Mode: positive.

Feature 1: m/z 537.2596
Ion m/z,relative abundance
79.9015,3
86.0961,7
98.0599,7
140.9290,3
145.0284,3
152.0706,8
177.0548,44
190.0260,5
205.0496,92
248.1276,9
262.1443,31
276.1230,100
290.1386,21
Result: Low-mass fragments fit 152.0706 C8H10NO2+, 98.0599 C5H8NO+, 86.0961 C5H12N+. Tentative formulas, best first: C30H37N2O7+ (score 0.41, explains 94%). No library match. RT = 524 s

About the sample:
Organism: Piper
Mass spectrometer: Orbitrap ID-X
Preparation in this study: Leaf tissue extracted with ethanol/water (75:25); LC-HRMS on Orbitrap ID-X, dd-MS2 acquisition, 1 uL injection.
Extract: ethanol/water 75:25
Material: leaf
Method: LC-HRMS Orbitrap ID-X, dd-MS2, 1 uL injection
Title: Piper Plants LC-HRMS Screening
Accession: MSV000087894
